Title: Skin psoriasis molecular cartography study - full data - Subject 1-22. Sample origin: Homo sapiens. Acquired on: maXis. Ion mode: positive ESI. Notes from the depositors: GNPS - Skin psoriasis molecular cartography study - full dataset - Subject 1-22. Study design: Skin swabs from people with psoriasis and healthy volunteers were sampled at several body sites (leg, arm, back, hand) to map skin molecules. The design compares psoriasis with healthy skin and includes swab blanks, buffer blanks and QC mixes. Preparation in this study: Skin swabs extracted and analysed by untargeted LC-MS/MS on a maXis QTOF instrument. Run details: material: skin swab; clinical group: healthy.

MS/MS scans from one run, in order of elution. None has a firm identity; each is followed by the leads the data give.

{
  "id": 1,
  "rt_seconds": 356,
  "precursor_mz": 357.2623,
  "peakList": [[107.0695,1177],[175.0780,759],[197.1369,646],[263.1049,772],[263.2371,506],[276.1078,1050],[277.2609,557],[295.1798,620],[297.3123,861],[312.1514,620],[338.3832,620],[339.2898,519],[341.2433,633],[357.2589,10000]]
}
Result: Composition C18H38NaO5+; not identified further. This ion alone may not settle the call.

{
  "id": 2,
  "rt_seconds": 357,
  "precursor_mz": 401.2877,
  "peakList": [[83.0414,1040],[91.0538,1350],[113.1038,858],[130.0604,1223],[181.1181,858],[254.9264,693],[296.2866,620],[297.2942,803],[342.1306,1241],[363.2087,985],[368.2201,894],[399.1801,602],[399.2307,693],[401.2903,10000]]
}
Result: Tentative composition C20H42NaO6+. This ion alone may not settle the call.

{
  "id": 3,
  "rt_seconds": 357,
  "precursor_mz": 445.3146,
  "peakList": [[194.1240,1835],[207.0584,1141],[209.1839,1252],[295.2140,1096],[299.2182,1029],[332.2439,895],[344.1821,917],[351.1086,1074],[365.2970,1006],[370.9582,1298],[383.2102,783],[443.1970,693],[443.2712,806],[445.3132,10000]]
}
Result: Composition C22H46NaO7+; not identified further. This ion alone may not settle the call.

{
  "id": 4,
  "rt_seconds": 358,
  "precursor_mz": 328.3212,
  "peakList": [[121.1041,322],[133.1002,310],[171.0805,316],[185.0280,358],[201.0468,316],[265.1340,483],[280.2964,417],[292.2990,346],[293.2738,376],[295.2305,370],[310.3102,10000,"C20H40NO+ (loss of H2O)"],[311.2250,364],[311.3108,2976],[328.3232,1938,"C20H42NO2+ precursor"]]
}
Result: Likely formula C20H41NO2 ([M+H]+, ion C20H42NO2+).

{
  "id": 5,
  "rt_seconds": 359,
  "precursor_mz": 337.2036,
  "peakList": [[83.0839,543],[95.0855,1866,"C7H11+"],[97.0986,571],[157.0614,780],[181.1316,668],[211.2045,10000,"C14H27O+"],[212.2061,2605],[265.2202,571],[273.2340,668],[278.1790,654],[284.1963,668],[291.2116,807],[319.2904,752],[337.2068,1379,"C16H33O5S+ precursor"]]
}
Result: Likely formula C16H32O5S ([M+H]+, ion C16H33O5S+). A better scan would help confirm this.
Candidates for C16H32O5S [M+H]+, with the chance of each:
- 2-tetradecanoyloxyethanesulfonic acid, CCCCCCCCCCCCCC(=O)OCCS(=O)(=O)O, p=21%
- other, p=79%

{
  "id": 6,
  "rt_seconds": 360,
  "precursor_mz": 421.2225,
  "peakList": [[227.1295,1143],[243.1722,1018],[321.1960,750],[322.3276,536],[323.1541,1179,"C14H27O6S+ (loss of C4H11NaO)"],[335.1743,696],[341.2686,10000,"C18H38NaO4+ (loss of SO3)"],[342.2574,1322],[343.0286,464],[343.2631,893],[344.2707,875],[353.2006,1250,"C16H33O6S+ (loss of C2H5NaO)"],[381.1670,1018],[395.1983,893]]
}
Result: Likely formula C18H38O7S ([M+Na]+, ion C18H38NaO7S+). A better scan would help confirm this.
Candidates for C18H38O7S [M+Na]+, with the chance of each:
- 2-[2-(2-dodecoxyethoxy)ethoxy]ethyl hydrogen sulfate, CCCCCCCCCCCCOCCOCCOCCOS(=O)(=O)O, p=41%
- other, p=59%

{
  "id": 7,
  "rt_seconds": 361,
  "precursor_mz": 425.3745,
  "peakList": [[137.0954,348],[171.0673,355],[201.1499,376],[225.1064,341],[227.2020,376],[295.1654,355],[298.1907,454],[322.3108,10000,"C21H40NO+"],[323.3120,2070],[324.3185,397],[341.2655,660],[345.2378,418],[423.2487,418],[425.3705,2852,"C25H49N2O3+ precursor"]]
}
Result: [M+H]+ of C25H48N2O3; a weak lead is CCCCCCCCC=CCCCCCCCC(=O)NCCC[N+](C)(C)CC(=O)[O-] or something close to it.
Candidates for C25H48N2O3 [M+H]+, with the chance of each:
- CCCCCCCCC=CCCCCCCCC(=O)NCCC[N+](C)(C)CC(=O)[O-], p=65%
- other, p=35%

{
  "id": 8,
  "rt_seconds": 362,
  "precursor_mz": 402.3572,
  "peakList": [[283.2637,8745,"C18H35O2+"],[284.2616,962],[402.3575,10000,"C23H48NO4+ precursor"]]
}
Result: Tentative composition C23H48NO4+. A better scan would help confirm this.

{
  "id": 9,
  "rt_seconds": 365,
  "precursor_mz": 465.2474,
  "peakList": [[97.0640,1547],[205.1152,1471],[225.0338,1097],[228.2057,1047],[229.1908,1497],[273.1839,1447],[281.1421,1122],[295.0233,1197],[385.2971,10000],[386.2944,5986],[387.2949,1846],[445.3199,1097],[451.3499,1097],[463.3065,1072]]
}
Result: Tentative composition C20H42NaO8S+. A better scan would help confirm this. Some main peaks are unassigned, so the spectrum may be mixed.

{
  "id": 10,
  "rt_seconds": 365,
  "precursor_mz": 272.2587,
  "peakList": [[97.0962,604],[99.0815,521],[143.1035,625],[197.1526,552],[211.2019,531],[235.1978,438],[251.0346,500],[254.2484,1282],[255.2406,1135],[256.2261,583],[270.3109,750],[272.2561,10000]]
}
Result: Composition C16H34NO2+; not identified further.

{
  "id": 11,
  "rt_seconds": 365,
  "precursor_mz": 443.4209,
  "peakList": [[97.1021,503,"C7H13+"],[120.1020,713,"C5H14NO2+"],[133.0892,482],[187.0619,440],[304.1133,412],[324.3276,10000,"C21H42NO+"],[325.3279,2383],[326.3350,748],[363.3091,2600],[364.3122,825],[381.1611,461],[399.2415,440],[427.2934,622],[443.4205,5176,"C26H55N2O3+ precursor"]]
}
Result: Tentative composition C26H55N2O3+.
Candidates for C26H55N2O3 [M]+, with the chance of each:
- CCCCCCCCCCCCCCCCCC(=O)NCCC[N+](C)(C)CC(O)CO, p=49%
- other, p=51%

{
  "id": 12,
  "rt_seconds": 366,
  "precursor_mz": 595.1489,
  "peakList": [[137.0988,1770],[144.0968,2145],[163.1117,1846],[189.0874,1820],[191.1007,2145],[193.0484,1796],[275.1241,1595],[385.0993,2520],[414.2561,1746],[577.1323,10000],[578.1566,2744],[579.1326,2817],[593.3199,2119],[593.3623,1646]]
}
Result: Tentative composition C30H27O13+. A better scan would help confirm this. Some main peaks are unassigned, so the spectrum may be mixed.

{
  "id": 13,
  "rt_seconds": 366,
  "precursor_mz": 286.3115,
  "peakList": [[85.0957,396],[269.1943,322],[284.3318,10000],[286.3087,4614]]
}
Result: Composition C18H40NO+; not identified further. A better scan would help confirm this.

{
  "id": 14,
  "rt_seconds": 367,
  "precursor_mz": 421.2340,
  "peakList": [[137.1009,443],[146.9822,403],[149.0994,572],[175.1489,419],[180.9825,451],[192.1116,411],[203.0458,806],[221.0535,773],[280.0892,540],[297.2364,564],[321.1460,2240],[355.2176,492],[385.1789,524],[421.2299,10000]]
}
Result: Composition C18H39NaO7P+; not identified further.

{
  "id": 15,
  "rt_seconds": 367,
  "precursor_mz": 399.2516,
  "peakList": [[82.9461,748],[99.0869,1053],[101.0955,1144,"C6H13O+ (*CCOCCCC)"],[102.0970,646],[189.1558,850],[199.0706,4858],[203.1828,589],[223.1477,668],[229.0508,600],[230.1046,634],[299.1623,10000,"C12H28O6P+ (*OP(=O)(OCCOCCCC)OCCOCCCC)"],[300.1625,1053],[307.0161,634],[399.2508,7363]]
}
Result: [M+H]+ of C18H39O7P, probably Tri(butoxyethyl)phosphate, CCCCOCCOP(=O)(OCCOCCCC)OCCOCCCC. A better scan would help confirm this.
Candidates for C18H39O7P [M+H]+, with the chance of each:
- Tri(butoxyethyl)phosphate, CCCCOCCOP(=O)(OCCOCCCC)OCCOCCCC, p=89%
- other, p=11%

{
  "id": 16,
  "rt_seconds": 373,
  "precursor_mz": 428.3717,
  "peakList": [[89.0582,369],[91.0539,358,"C7H7+"],[97.1004,289],[183.0513,321],[186.1018,289],[220.1321,428],[227.1226,331],[309.2791,7324,"C20H37O2+"],[310.2843,2690],[311.2916,786],[328.1951,358],[425.1891,374],[426.3446,390],[428.3741,10000,"C25H50NO4+ precursor"]]
}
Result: Likely formula C25H50NO4 ([M]+, ion C25H50NO4+).
Candidates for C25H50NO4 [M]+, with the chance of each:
- CCCCCCCCC=CCCCCCCCC(=O)OCC[N+](C)(CCO)CCO, p=38%
- other, p=62%

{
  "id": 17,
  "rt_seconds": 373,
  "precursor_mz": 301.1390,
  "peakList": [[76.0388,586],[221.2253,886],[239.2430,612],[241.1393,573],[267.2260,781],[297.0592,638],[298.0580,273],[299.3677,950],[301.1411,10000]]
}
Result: Tentative composition C16H22NaO4+. A better scan would help confirm this.

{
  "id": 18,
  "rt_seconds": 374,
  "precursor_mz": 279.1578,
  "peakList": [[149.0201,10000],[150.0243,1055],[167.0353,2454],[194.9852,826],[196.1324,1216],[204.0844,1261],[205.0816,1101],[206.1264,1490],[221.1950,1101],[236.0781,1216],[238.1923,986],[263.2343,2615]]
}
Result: Likely formula C16H22O4 ([M+H]+, ion C16H23O4+). Some main peaks are unassigned, so the spectrum may be mixed.

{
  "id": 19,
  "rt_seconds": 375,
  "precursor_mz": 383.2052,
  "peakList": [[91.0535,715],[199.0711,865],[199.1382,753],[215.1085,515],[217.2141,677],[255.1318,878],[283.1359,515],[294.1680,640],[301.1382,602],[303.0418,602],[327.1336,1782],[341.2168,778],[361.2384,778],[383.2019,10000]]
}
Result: Tentative composition C18H32NaO7+. A better scan would help confirm this.

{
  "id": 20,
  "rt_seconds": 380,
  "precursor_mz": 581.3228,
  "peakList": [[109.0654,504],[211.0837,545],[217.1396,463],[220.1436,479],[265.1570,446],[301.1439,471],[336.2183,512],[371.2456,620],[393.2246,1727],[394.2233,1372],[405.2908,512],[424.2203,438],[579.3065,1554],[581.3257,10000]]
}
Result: Losses from the precursor: C6H8O6 to 405.2908. By mass alone: 109.0654 C7H9O+. No formula scored well. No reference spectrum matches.

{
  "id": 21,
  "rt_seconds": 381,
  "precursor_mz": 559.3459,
  "peakList": [[171.1013,2827,"C9H15O3+"],[189.1162,933],[227.1272,8789,"C12H19O4+"],[228.1322,1044],[235.1296,989],[371.2422,10000,"C20H35O6+"],[372.2451,1254],[373.2402,919],[397.2208,4639,"C21H33O7+"],[415.2372,7451],[416.2440,989],[541.3371,6602,"C29H49O9+ (loss of H2O)"],[542.3286,1949],[557.3464,1017]]
}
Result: Tentative composition C29H51O10+.

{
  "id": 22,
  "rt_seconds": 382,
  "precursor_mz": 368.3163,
  "peakList": [[88.0761,789,"C4H10NO+"],[100.0828,269],[106.0866,3193,"C4H12NO2+"],[107.0923,374],[237.0668,233],[258.1540,438],[277.0881,233],[285.0717,242],[293.0746,255],[307.2660,511],[308.2644,580],[329.2415,255],[350.3078,662],[368.3152,10000,"C22H42NO3+ precursor"]]
}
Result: Likely the lipid FA 18:2 amide of diethanolamine (C22H41NO3, [M+H]+).

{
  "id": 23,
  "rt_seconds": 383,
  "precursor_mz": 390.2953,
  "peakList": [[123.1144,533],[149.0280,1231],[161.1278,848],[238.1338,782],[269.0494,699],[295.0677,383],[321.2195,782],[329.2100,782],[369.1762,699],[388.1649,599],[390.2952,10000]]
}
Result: Composition C22H41NNaO3+; not identified further. This ion alone may not settle the call.

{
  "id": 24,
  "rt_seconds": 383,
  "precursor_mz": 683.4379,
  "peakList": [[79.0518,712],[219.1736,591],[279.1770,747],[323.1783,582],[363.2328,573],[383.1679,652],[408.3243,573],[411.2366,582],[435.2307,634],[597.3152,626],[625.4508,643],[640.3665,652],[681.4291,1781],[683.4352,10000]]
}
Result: Tentative composition C35H64NaO11+. This ion alone may not settle the call.

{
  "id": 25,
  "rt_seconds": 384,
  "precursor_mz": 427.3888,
  "peakList": [[324.3247,10000,"C21H42NO+"],[325.3273,3215],[427.3912,3154,"C25H51N2O3+ precursor"]]
}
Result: [M+H]+ of C25H50N2O3; a weak lead is carboxymethyl-dimethyl-[3-(octadecanoylamino)propyl]azanium, CCCCCCCCCCCCCCCCCC(=O)NCCC[N+](C)(C)CC(=O)[O-] or something close to it. A better scan would help confirm this.
Candidates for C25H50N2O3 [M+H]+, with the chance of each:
- carboxymethyl-dimethyl-[3-(octadecanoylamino)propyl]azanium, CCCCCCCCCCCCCCCCCC(=O)NCCC[N+](C)(C)CC(=O)[O-], p=55%
- CC(C)CCCCCCCCCCCCCCC(=O)NCCC[N+](C)(C)CC(=O)[O-], p=4%
- other, p=41%

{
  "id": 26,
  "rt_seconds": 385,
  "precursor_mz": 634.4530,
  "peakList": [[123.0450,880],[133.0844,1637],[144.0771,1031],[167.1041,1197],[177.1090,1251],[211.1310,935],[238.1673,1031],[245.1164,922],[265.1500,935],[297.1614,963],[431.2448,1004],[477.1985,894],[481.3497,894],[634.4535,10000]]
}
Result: Tentative composition C33H64NO10+. A better scan would help confirm this.

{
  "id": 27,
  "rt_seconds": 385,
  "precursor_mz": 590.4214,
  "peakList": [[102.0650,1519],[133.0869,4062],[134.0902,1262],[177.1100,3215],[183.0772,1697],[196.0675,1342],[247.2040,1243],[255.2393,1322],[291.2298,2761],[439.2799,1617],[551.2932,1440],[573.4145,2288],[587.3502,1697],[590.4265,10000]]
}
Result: Tentative composition C31H60NO9+. A better scan would help confirm this.

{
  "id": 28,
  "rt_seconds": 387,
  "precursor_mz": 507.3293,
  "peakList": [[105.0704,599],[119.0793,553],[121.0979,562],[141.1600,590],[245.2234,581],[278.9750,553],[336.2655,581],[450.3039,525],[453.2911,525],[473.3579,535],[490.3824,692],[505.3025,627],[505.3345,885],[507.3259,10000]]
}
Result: Tentative composition C27H48NaO7+. This ion alone may not settle the call.

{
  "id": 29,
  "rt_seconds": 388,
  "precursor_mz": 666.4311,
  "peakList": [[184.0732,10000,"C5H15NO4P+"],[185.0748,713],[666.4325,8550,"C33H65NO10P+ precursor"]]
}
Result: Likely the lipid PC 25:1;O2 (C33H64NO10P, [M+H]+).
